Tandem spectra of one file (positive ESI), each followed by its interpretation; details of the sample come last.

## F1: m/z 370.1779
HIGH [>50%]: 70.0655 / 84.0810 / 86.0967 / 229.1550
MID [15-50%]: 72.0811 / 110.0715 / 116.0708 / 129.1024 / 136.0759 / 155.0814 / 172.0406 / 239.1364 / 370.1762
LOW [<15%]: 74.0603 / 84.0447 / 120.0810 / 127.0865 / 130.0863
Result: Low-mass fragments fit 116.0708 C5H10NO2+, 86.0967 C5H12N+, 84.0810 C5H10N+, 84.0447 C4H6NO+, 74.0603 C3H8NO+, 72.0811 C4H10N+, 70.0655 C4H8N+. Often a marker: 86.0967 (leucine or isoleucine immonium), 84.0810 (lysine or pipecolate immonium), 70.0655 (proline immonium); isomers are possible. RT 94 s.

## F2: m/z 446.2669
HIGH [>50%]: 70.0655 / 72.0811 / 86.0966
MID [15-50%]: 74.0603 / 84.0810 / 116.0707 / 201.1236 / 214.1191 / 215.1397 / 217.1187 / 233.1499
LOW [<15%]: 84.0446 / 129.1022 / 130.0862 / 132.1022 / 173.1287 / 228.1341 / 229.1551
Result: Low-mass fragments fit 116.0707 C5H10NO2+, 86.0966 C5H12N+, 84.0810 C5H10N+, 84.0446 C4H6NO+, 74.0603 C3H8NO+, 72.0811 C4H10N+, 70.0655 C4H8N+. Often a marker: 86.0966 (leucine or isoleucine immonium), 84.0810 (lysine or pipecolate immonium), 70.0655 (proline immonium); isomers are possible. RT 95 s.

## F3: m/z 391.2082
HIGH [>50%]: 149.0235 [C8H5O3+]
MID [15-50%]: 70.0655 [C4H8N+] / 71.0859 [C5H11+] / 84.0810 [C5H10N+] / 86.0966 [C5H12N+] / 355.1869 [C17H27N2O6+ (2 H2O lost)]
LOW [<15%]: 57.0704 [C4H9+] / 72.0811 [C4H10N+] / 84.0446 [C4H6NO+] / 110.0715 / 116.0707 [C5H10NO2+] / 120.0809 / 129.1023 / 130.0863 / 150.0269 / 167.0341 [C8H7O4+] / 230.1388 [C11H20NO4+] / 307.1649 [C16H23N2O4+ (CH8O4 lost)]
Result: Ion C17H31N2O8+, likely [M+H]+ of C17H30N2O8; structure open. Class: Carboxylic acids and derivatives. A better scan would help confirm this. Confidence 0.91. RT 95 s.
Ranked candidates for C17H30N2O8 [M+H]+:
CC(C)CC(NCC(=O)C(O)C(O)C(O)CO)C(=O)N1CCCC1C(=O)O (in silico) 0.13
something else 0.87

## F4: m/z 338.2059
HIGH [>50%]: 234.1240 / 338.2054 [C15H29N3NaO4+ precursor]
MID [15-50%]: 70.0655 [C4H8N+] / 72.0811 [C4H10N+] / 84.0810 [C5H10N+] / 86.0966 [C5H12N+] / 136.0759 [C8H10NO+] / 140.0683 [C5H11NNaO2+] / 235.1273 / 239.1368 [C10H20N2NaO3+ (C5H9NO lost)]
LOW [<15%]: 74.0605 [C3H8NO+] / 84.0446 [C4H6NO+] / 86.0351 / 110.0715 [C5H8N3+] / 116.0708 [C5H10NO2+] / 120.0809 / 129.1024 / 130.0864
Result: Ion C15H29N3NaO4+, likely [M+Na]+ of C15H29N3O4; structure open. A better scan would help confirm this. Confidence 0.83. RT 95 s.

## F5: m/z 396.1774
HIGH [>50%]: 203.1027 [C8H15N2O4+] / 231.0974 [C9H15N2O5+]
MID [15-50%]: 70.0655 [C4H8N+] / 72.0812 [C4H10N+] / 74.0604 [C3H8NO+] / 84.0446 [C4H6NO+] / 84.0810 [C5H10N+] / 86.0966 [C5H12N+] / 101.0711 [C4H9N2O+] / 102.0551 [C4H8NO2+] / 120.0809 / 140.0707 [C7H10NO2+] / 166.0865 [C9H12NO2+] / 168.0658 [C8H10NO3+] / 185.0923 [C8H13N2O3+]
LOW [<15%]: 116.0706 [C5H10NO2+] / 136.0761 [C8H10NO+] / 343.1663
Result: Tentatively Thr-Glu-Phe, CC(O)C(N)C(=O)NC(CCC(=O)O)C(=O)NC(Cc1ccccc1)C(=O)O or a related isomer (C18H25N3O7, [M+H]+). Class: Carboxylic acids and derivatives. Confidence 0.66. RT 96 s.
Ranked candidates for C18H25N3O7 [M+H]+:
Thr-Glu-Phe, CC(O)C(N)C(=O)NC(CCC(=O)O)C(=O)NC(Cc1ccccc1)C(=O)O 0.66
Glu-Thr-Phe, CC(O)C(NC(=O)C(N)CCC(=O)O)C(=O)NC(Cc1ccccc1)C(=O)O 0.07
something else 0.27

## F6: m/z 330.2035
HIGH [>50%]: 70.0655 [C4H8N+] / 86.0966 [C5H12N+] / 116.0708 [C5H10NO2+] / 187.1443 [C9H19N2O2+]
MID [15-50%]: 72.0812 [C4H10N+] / 84.0810 [C5H10N+]
LOW [<15%]: 74.0604 [C3H8NO+] / 84.0446 [C4H6NO+] / 87.1000 / 101.0711 [C4H9N2O+] / 117.0742 / 129.1021 / 143.1180 [C7H15N2O+] / 171.1131 [C8H15N2O2+] / 186.1685 / 188.1476 / 199.1076 [C9H15N2O3+] / 215.1395 [C10H19N2O3+]
Result: Ion C15H28N3O5+, likely [M+H]+ of C15H27N3O5; structure open. Class: Carboxylic acids and derivatives. Confidence 0.99. RT 97 s.
Ranked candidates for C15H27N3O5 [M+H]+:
Thr-Ile-Pro, CCC(C)C(NC(=O)C(N)C(C)O)C(=O)N1CCCC1C(=O)O 0.10
Thr-Leu-Pro, CC(C)CC(NC(=O)C(N)C(C)O)C(=O)N1CCCC1C(=O)O 0.07
something else 0.83

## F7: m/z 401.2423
HIGH [>50%]: 70.0655 [C4H8N+] / 229.1550 [C11H21N2O3+]
MID [15-50%]: 72.0811 [C4H10N+] / 86.0966 [C5H12N+]
LOW [<15%]: 74.0603 [C3H8NO+] / 84.0446 [C4H6NO+] / 84.0810 [C5H10N+] / 100.0758 [C5H10NO+] / 110.0714 [C5H8N3+] / 116.0708 [C5H10NO2+] / 127.0867 [C6H11N2O+] / 129.1024 / 136.0757 [C8H10NO+] / 145.0974 [C6H13N2O2+] / 173.0925 [C7H13N2O3+] / 193.0972 [C10H13N2O2+] / 215.1392 [C10H19N2O3+] / 230.1582
Result: Ion formula probably C18H33N4O6+. A better scan would help confirm this. Confidence 0.61. RT 97 s.

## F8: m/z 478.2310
HIGH [>50%]: 70.0655 [C4H8N+] / 84.0810 [C5H10N+] / 86.0966 [C5H12N+] / 110.0714 [C5H8N3+]
MID [15-50%]: 72.0812 [C4H10N+] / 84.0446 [C4H6NO+] / 104.0529 [C4H10NS+] / 116.0708 [C5H10NO2+] / 120.0808 / 130.0500 [C5H8NO3+] / 136.0755 [C8H10NO+] / 143.0820 [C6H11N2O2+] / 147.0764 [C5H11N2O3+] / 166.0616 [C7H8N3O2+] / 170.0924 [C7H12N3O2+] / 173.1290 [C8H17N2O2+] / 229.1546 [C11H21N2O3+] / 251.1512 [C12H19N4O2+]
Result: Ion C19H36N5O7S+, likely [M+H]+ of C19H35N5O7S; structure open. A better scan would help confirm this. Confidence 0.87. RT 98 s.

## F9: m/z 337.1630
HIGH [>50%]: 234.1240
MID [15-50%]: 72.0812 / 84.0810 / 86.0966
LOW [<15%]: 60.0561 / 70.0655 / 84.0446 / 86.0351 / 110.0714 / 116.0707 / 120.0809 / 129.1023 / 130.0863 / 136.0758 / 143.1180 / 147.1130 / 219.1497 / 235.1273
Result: Reads as metal adduct ion. Confidence 0.54. RT 99 s.

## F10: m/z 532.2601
HIGH [>50%]: 70.0655 [C4H8N+] / 72.0812 [C4H10N+] / 86.0966 [C5H12N+]
MID [15-50%]: 84.0445 [C4H6NO+] / 84.0810 [C5H10N+] / 102.0551 [C4H8NO2+] / 110.0714 [C5H8N3+] / 116.0708 [C5H10NO2+] / 129.1024 / 187.1081 [C8H15N2O3+] / 201.1235 [C9H17N2O3+] / 229.1185 [C10H17N2O4+]
LOW [<15%]: 74.0604 [C3H8NO+] / 88.0393 [C3H6NO2+] / 120.0807 / 130.0866 / 132.1019 [C6H14NO2+] / 159.1136 [C7H15N2O2+]
Result: The ion is C22H38N5O10+. A better scan would help confirm this. Confidence 0.92. RT 99 s.

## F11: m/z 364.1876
HIGH [>50%]: 70.0655 [C4H8N+] / 84.0810 [C5H10N+] / 86.0966 [C5H12N+] / 116.0708 [C5H10NO2+] / 187.1443 [C9H19N2O2+]
MID [15-50%]: 72.0812 [C4H10N+] / 101.0711 [C4H9N2O+] / 110.0715 [C5H8N3+] / 120.0809 / 176.1072 [C11H14NO+] / 188.0709 [C11H10NO2+] / 215.1395 [C10H19N2O3+]
LOW [<15%]: 74.0604 [C3H8NO+] / 84.0447 [C4H6NO+] / 129.1025 / 130.0867 / 136.0760 [C8H10NO+] / 188.1484
Result: Ion formula probably C15H30N3O5S+. Confidence 0.70. RT 100 s.

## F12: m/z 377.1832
HIGH [>50%]: 86.0966 [C5H12N+] / 164.1073 [C10H14NO+] / 323.1967
MID [15-50%]: 70.0655 [C4H8N+] / 72.0812 [C4H10N+] / 84.0810 [C5H10N+] / 96.0445 [C5H6NO+] / 116.0708 [C5H10NO2+] / 166.1230 [C10H16NO+] / 200.1277 [C10H18NO3+] / 200.1410 / 324.1999
LOW [<15%]: 110.0715 [C5H8N3+] / 120.0809 / 155.1179 [C8H15N2O+] / 182.1177 [C10H16NO2+] / 277.1909 / 341.2085
Result: Ion C15H29N4O5S+, likely [M+H]+ of C15H28N4O5S; structure open. A better scan would help confirm this. Confidence 0.75. RT 100 s.

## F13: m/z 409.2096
HIGH [>50%]: 86.0966 [C5H12N+]
MID [15-50%]: 70.0655 [C4H8N+] / 72.0811 [C4H10N+] / 84.0810 [C5H10N+] / 116.0708 [C5H10NO2+] / 120.0809 / 136.0759 [C8H10NO+] / 200.1396 [C9H18N3O2+]
LOW [<15%]: 74.0603 [C3H8NO+] / 84.0446 [C4H6NO+] / 110.0713 [C5H8N3+] / 129.1022 / 130.0863 / 182.0809 [C9H12NO3+] / 183.1130 [C9H15N2O2+] / 201.1240 [C9H17N2O3+] / 229.1185 [C10H17N2O4+] / 324.1996
Result: Ion C19H29N4O6+, likely [M+H]+ of C19H28N4O6; structure open. A better scan would help confirm this. Confidence 0.87. RT 103 s.

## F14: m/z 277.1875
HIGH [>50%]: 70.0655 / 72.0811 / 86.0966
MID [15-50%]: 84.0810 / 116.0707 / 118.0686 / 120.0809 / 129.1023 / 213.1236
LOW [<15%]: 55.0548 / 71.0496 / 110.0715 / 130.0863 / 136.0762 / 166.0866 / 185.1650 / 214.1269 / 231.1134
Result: Low-mass fragments fit 116.0707 C5H10NO2+, 86.0966 C5H12N+, 84.0810 C5H10N+, 72.0811 C4H10N+, 70.0655 C4H8N+, 55.0548 C4H7+. Often a marker: 86.0966 (leucine or isoleucine immonium), 84.0810 (lysine or pipecolate immonium), 70.0655 (proline immonium); isomers are possible. RT 103 s.

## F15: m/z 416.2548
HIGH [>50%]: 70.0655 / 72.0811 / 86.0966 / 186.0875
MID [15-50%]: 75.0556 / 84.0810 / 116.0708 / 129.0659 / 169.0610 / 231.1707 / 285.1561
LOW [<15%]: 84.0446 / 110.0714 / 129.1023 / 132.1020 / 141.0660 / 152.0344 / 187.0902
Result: Low-mass fragments fit 116.0708 C5H10NO2+, 86.0966 C5H12N+, 84.0810 C5H10N+, 84.0446 C4H6NO+, 75.0556 C2H7N2O+, 72.0811 C4H10N+, 70.0655 C4H8N+. Often a marker: 86.0966 (leucine or isoleucine immonium), 84.0810 (lysine or pipecolate immonium), 70.0655 (proline immonium); isomers are possible. Tentative formulas, best first: C23H34N3O4+ (93% of fragment height). RT 104 s.

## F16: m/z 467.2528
HIGH [>50%]: 467.2505 [C22H35N4O7+ precursor]
MID [15-50%]: 86.0966 [C5H12N+] / 362.2079 [C19H28N3O4+]
LOW [<15%]: 70.0655 [C4H8N+] / 72.0811 [C4H10N+] / 84.0446 [C4H6NO+] / 84.0810 [C5H10N+] / 110.0715 [C5H8N3+] / 116.0707 [C5H10NO2+] / 130.0864 / 136.0759 [C8H10NO+] / 191.1181 [C11H15N2O+] / 252.1709 [C13H22N3O2+] / 296.1603 [C14H22N3O4+] / 318.2182 [C18H28N3O2+] / 363.2110 / 423.2614 [C21H35N4O5+ (CO2 lost)] / 425.2400 [C20H33N4O6+ (C2H2O lost)]
Result: Ion formula probably C22H35N4O7+. Confidence 0.72. RT 104 s.

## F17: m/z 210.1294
HIGH [>50%]: 210.1292 [C12H17FNO+ precursor]
MID [15-50%]: 70.0655 [C4H8N+] / 148.1121 [C10H14N+ (C2H3FO lost)] / 149.0599
LOW [<15%]: 84.0809 [C5H10N+] / 86.0967 [C5H12N+] / 87.0443 / 95.0857 [C7H11+] / 105.0336 [C7H5O+] / 112.0869 / 120.0809 / 123.0604 [C8H8F+ (C4H9NO lost)] / 133.1012 [C10H13+ (C2H4FNO lost)] / 149.0962 [C10H13O+ (C2H4FN lost)] / 149.1155 / 150.0660 / 164.1065 [C10H14NO+ (C2H3F lost)] / 168.0774
Result: Ion C12H17FNO+, likely [M+H]+ of C12H16FNO; structure open. A better scan would help confirm this. Confidence 0.83. RT 105 s.
Ranked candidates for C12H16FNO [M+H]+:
[(3S,4R)-4-(4-fluorophenyl)piperidin-3-yl]methanol, OCC1CNCCC1c1ccc(F)cc1 0.15
something else 0.85

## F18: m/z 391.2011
HIGH [>50%]: 86.0967 [C5H12N+] / 149.0236 [C8H5O3+]
MID [15-50%]: 70.0655 [C4H8N+] / 71.0859 [C5H11+] / 84.0810 [C5H10N+] / 116.0708 [C5H10NO2+] / 136.0759 [C8H10NO+]
LOW [<15%]: 57.0704 [C4H9+] / 72.0812 [C4H10N+] / 84.0447 [C4H6NO+] / 104.0530 [C4H10NS+] / 110.0714 [C5H8N3+] / 120.0810 / 150.0270 / 150.0586 [C5H12NO2S+] / 167.0342 / 196.1445 [C10H18N3O+] / 249.1600 [C14H21N2O2+]
Result: Ion C16H31N4O5S+, likely [M+H]+ of C16H30N4O5S; structure open. A better scan would help confirm this. Confidence 0.78. RT 106 s.
Ranked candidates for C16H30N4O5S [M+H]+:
Gln-Leu-Met, CSCCC(NC(=O)C(CC(C)C)NC(=O)C(N)CCC(N)=O)C(=O)O 0.13
Gln-Ile-Met, CCC(C)C(NC(=O)C(N)CCC(N)=O)C(=O)NC(CCSC)C(=O)O 0.10
something else 0.77

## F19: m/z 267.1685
HIGH [>50%]: 267.1680 [C12H24N2NaO3+ precursor]
MID [15-50%]: 84.0810 [C5H10N+] / 86.0967 [C5H12N+] / 120.0810 / 154.0841 [C6H13NNaO2+]
LOW [<15%]: 69.0704 [C5H9+] / 70.0656 [C4H8N+] / 72.0812 [C4H10N+] / 73.0287 [C3H5O2+] / 74.0603 [C3H8NO+] / 84.0445 [C4H6NO+] / 89.0597 / 110.0715 / 116.0709 [C5H10NO2+] / 129.1023 / 130.0865 / 136.0759 [C8H10NO+] / 147.1128 [C6H15N2O2+]
Result: Tentatively Leucylleucine, CC(C)CC(N)C(=O)NC(CC(C)C)C(=O)O or a related isomer (C12H24N2O3, [M+Na]+). Class: Carboxylic acids and derivatives. Confidence 0.58. RT 106 s.
Ranked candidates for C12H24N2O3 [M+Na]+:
Isoleucylisoleucine, CCC(C)C(N)C(=O)NC(C(=O)O)C(C)CC 0.06
H-Ile-Leu-OH, CCC(C)C(N)C(=O)NC(CC(C)C)C(=O)O 0.04
Leucylleucine, CC(C)CC(N)C(=O)NC(CC(C)C)C(=O)O 0.04
something else 0.86

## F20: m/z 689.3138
HIGH [>50%]: 86.0967 [C5H12N+]
MID [15-50%]: 70.0656 [C4H8N+] / 72.0812 [C4H10N+] / 84.0810 [C5H10N+] / 129.1025 / 187.0717
LOW [<15%]: 87.0998 / 116.0708 [C5H10NO2+] / 129.0662 [C5H9N2O2+] / 130.0869 / 141.0658 [C6H9N2O2+] / 143.0818 [C6H11N2O2+] / 147.1129 [C6H15N2O2+] / 173.1290 [C8H17N2O2+] / 189.1240 [C8H17N2O3+] / 242.1497 [C11H20N3O3+] / 244.0928 / 256.1658 [C12H22N3O3+]
Result: Ion C27H45N8O13+, likely [M+H]+ of C27H44N8O13; structure open. Confidence 0.87. RT 106 s.

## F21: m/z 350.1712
HIGH [>50%]: 70.0655 [C4H8N+] / 86.0966 [C5H12N+] / 173.1287 [C8H17N2O2+]
MID [15-50%]: 72.0812 [C4H10N+] / 84.0810 [C5H10N+] / 116.0708 [C5H10NO2+] / 150.0585 [C5H12NO2S+] / 157.0975 [C7H13N2O2+] / 201.1235 [C9H17N2O3+]
LOW [<15%]: 60.0449 [C2H6NO+] / 87.0555 [C3H7N2O+] / 104.0529 [C4H10NS+] / 110.0714 [C5H8N3+] / 120.0808 / 129.1022 / 130.0864 / 185.0921 [C8H13N2O3+] / 263.1398 [C14H19N2O3+ (H9NO2S lost)]
Result: Ion C14H28N3O5S+, likely [M+H]+ of C14H27N3O5S; structure open. Confidence 0.98. RT 108 s.
Ranked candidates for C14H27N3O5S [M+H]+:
Ser-Ile-Met, CCC(C)C(NC(=O)C(N)CO)C(=O)NC(CCSC)C(=O)O 0.30
Ser-Leu-Met, CSCCC(NC(=O)C(CC(C)C)NC(=O)C(N)CO)C(=O)O 0.16
something else 0.54

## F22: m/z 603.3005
HIGH [>50%]: 70.0655 [C4H8N+] / 72.0812 [C4H10N+] / 86.0966 [C5H12N+]
MID [15-50%]: 84.0446 [C4H6NO+] / 84.0811 [C5H10N+] / 87.0554 [C3H7N2O+] / 101.0713 [C4H9N2O+] / 102.0552 [C4H8NO2+] / 110.0714 [C5H8N3+] / 116.0709 [C5H10NO2+] / 129.1023 / 136.0755 [C8H10NO+] / 183.1130 [C9H15N2O2+] / 185.0922 [C8H13N2O3+] / 201.1233 [C9H17N2O3+] / 213.1239 [C10H17N2O3+] / 226.0828 [C9H12N3O4+] / 244.0929 [C9H14N3O5+]
Result: Ion formula probably C25H43N6O11+. A better scan would help confirm this. Confidence 0.58. RT 109 s.

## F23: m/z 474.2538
HIGH [>50%]: 86.0966 [C5H12N+]
MID [15-50%]: 70.0655 [C4H8N+] / 72.0811 [C4H10N+] / 84.0810 [C5H10N+] / 110.0714 [C5H8N3+] / 187.1443 [C9H19N2O2+] / 215.1395 [C10H19N2O3+] / 261.1445 [C11H21N2O5+]
LOW [<15%]: 84.0446 [C4H6NO+] / 87.0554 [C3H7N2O+] / 102.0551 [C4H8NO2+] / 116.0707 [C5H10NO2+] / 129.1024 / 185.0924 [C8H13N2O3+] / 200.1396 [C9H18N3O2+] / 213.0859 / 228.1346 [C10H18N3O3+] / 244.0934 [C9H14N3O5+]
Result: Ion formula probably C20H36N5O8+. Confidence 0.75. RT 110 s.

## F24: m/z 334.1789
HIGH [>50%]: 70.0655 [C4H8N+] / 86.0966 [C5H12N+] / 157.1338 [C8H17N2O+]
MID [15-50%]: 72.0811 [C4H10N+] / 84.0810 [C5H10N+] / 116.0708 [C5H10NO2+] / 120.0809 / 150.0583 / 185.1287 [C9H17N2O2+] / 188.0708 [C11H10NO2+] / 263.1394 [C14H19N2O3+ (C3H5NO lost)]
LOW [<15%]: 104.0530 / 141.1023 [C7H13N2O+] / 169.0973 [C8H13N2O2+] / 187.1081 [C8H15N2O3+] / 191.1183 [C11H15N2O+] / 289.2019 / 334.1760 [C17H24N3O4+ precursor]
Result: Ion formula probably C17H24N3O4+. Confidence 0.64. RT 110 s.

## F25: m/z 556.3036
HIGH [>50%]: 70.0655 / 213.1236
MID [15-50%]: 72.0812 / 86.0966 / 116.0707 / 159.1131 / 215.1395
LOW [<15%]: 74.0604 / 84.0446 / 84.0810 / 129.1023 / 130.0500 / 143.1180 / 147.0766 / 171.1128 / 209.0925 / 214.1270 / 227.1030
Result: Low-mass fragments fit 130.0500 C5H8NO3+, 116.0707 C5H10NO2+, 86.0966 C5H12N+, 84.0810 C5H10N+, 84.0446 C4H6NO+, 74.0604 C3H8NO+, 72.0812 C4H10N+, 70.0655 C4H8N+. Often a marker: 86.0966 (leucine or isoleucine immonium), 70.0655 (proline immonium); isomers are possible. RT 110 s.

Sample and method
Source: Mus musculus
Instrument: Q Exactive
Strain: C57BL/6N
Material: feces
Method: C18 UHPLC, Q Exactive, positive mode
Title: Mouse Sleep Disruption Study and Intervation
